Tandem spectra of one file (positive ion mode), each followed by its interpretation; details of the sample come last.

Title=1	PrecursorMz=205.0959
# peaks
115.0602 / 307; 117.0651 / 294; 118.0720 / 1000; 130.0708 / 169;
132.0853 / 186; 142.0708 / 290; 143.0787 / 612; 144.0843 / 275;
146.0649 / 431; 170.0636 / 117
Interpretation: The ion is C11H13N2O2+. Some main peaks are unassigned, so the spectrum may be mixed. Retention 1.1 min.

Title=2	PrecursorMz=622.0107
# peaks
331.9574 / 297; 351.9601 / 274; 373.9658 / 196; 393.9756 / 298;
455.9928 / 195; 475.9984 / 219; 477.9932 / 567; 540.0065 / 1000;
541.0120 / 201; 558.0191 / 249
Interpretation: Reads as inorganic or metal-containing ion. A better scan would help confirm this. Retention 13.0 min.

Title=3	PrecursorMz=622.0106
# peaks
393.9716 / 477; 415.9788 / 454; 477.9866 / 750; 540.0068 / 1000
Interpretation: Reads as inorganic or metal-containing ion. Retention 13.1 min.

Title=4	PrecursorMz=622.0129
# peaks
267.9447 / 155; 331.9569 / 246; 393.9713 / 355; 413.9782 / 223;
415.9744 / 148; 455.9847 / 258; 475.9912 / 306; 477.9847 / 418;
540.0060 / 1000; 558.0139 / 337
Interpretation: Reads as inorganic or metal-containing ion. A better scan would help confirm this. Retention 13.3 min.

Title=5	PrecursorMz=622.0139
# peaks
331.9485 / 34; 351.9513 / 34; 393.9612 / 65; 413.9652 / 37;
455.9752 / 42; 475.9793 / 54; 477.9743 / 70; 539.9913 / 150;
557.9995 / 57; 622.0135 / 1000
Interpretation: Reads as inorganic or metal-containing ion. Retention 14.0 min.

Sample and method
Sample origin: Xanthomonas retroflexus and Paenibacillus amylolyticus
MS platform: microTOF LC
Study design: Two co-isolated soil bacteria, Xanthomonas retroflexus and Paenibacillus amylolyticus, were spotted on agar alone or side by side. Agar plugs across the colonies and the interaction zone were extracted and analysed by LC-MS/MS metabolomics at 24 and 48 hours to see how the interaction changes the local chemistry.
Preparation in this study: Agar plugs extracted with methanol, butanol and ethyl acetate, pooled, dried and redissolved in 20% methanol. Kinetex C18 column, water/acetonitrile with formic acid gradient, micrOTOF-Q II, positive ESI, data-dependent MS/MS.
Time: 24 h
Treatment: co-culture interaction zone
Extract: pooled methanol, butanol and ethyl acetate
Medium: 50% tryptic soy agar
Data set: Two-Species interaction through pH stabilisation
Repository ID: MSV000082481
